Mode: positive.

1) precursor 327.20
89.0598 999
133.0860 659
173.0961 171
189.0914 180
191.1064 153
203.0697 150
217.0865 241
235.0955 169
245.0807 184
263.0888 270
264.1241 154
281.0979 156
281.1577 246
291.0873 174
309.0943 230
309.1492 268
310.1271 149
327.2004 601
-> By mass alone: 89.0598 C4H9O2+. RT = 196 s

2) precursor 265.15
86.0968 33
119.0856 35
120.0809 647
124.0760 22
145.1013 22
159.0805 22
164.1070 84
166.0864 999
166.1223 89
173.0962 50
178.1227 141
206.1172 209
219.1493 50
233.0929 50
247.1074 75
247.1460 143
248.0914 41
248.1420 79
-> By mass alone: 120.0809 C8H10N+. RT = 199 s

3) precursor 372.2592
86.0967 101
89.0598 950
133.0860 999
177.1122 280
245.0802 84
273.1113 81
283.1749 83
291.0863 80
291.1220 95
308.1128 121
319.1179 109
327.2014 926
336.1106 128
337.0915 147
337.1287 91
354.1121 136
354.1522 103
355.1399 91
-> By mass alone: 89.0598 C4H9O2+, 86.0967 C5H12N+. RT = 195 s

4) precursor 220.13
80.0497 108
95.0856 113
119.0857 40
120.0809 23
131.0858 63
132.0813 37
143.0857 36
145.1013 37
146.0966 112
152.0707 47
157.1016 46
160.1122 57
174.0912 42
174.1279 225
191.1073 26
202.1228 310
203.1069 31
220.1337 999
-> By mass alone: 95.0856 C7H11+, 80.0497 C5H6N+. RT = 202 s

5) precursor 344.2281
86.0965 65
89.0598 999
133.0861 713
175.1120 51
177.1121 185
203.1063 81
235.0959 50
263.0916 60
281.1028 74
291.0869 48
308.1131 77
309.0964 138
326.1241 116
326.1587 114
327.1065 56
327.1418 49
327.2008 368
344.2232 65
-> By mass alone: 89.0598 C4H9O2+, 86.0965 C5H12N+. RT = 196 s

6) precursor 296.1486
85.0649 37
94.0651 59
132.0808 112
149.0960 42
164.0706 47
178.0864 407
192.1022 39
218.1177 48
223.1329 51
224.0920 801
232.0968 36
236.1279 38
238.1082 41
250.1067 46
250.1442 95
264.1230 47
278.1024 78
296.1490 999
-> By mass alone: 149.0960 C10H13O+, 132.0808 C9H10N+, 94.0651 C6H8N+. RT = 197 s

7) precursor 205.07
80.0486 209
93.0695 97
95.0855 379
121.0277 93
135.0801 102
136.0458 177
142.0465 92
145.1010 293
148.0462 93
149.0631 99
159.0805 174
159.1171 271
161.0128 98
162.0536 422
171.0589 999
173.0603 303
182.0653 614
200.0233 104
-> By mass alone: 135.0801 C9H11O+. RT = 200 s

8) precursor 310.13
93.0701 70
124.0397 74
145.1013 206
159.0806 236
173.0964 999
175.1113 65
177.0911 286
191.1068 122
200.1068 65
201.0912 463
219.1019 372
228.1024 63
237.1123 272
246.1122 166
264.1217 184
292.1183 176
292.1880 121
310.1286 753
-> By mass alone: 124.0397 C6H6NO2+, 93.0701 C7H9+. RT = 206 s

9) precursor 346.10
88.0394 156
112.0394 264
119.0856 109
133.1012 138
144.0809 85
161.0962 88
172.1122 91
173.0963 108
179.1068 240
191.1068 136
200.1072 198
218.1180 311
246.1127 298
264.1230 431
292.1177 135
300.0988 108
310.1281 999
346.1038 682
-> Likely calcium adduct ion: CaC13H24NO5S+. RT = 197 s

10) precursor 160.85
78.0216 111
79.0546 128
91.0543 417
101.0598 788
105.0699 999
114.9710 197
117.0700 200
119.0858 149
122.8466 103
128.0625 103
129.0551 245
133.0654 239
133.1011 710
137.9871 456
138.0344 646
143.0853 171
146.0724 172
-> Unknown. RT = 206 s

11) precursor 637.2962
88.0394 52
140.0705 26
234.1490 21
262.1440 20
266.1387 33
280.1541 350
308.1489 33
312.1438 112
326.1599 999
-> By mass alone: 88.0394 C3H6NO2+. RT = 205 s

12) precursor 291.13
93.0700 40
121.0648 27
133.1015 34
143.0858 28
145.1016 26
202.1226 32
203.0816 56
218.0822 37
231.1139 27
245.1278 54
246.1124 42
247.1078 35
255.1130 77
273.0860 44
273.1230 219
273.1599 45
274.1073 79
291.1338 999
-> By mass alone: 121.0648 C8H9O+, 93.0700 C7H9+. RT = 203 s

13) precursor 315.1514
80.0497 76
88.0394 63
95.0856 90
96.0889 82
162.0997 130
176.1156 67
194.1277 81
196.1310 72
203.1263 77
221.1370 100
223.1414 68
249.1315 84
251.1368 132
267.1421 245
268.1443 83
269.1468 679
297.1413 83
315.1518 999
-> By mass alone: 95.0856 C7H11+, 88.0394 C3H6NO2+, 80.0497 C5H6N+. RT = 199 s

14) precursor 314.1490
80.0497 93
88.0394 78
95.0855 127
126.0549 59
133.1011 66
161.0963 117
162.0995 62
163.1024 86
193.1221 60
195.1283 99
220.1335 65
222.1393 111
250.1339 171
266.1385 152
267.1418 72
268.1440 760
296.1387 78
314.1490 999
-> By mass alone: 126.0549 C6H8NO2+, 95.0855 C7H11+, 88.0394 C3H6NO2+, 80.0497 C5H6N+. RT = 200 s

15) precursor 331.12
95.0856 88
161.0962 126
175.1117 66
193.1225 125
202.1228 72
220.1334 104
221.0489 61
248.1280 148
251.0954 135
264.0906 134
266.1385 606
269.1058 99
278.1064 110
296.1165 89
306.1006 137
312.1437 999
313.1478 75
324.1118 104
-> By mass alone: 95.0856 C7H11+. RT = 200 s

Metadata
Source given for the study: environmental samples
MS platform: Q Exactive
Study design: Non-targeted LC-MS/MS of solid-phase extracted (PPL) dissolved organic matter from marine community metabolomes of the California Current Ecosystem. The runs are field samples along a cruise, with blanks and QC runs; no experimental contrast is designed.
Run details: latitude and longitude as deposited: 34.85 N, 121.44 W; method: C18 reverse phase, positive ESI, Q Exactive; extract: PPL solid-phase extraction, methanol elution; material: seawater dissolved organic matter
Project: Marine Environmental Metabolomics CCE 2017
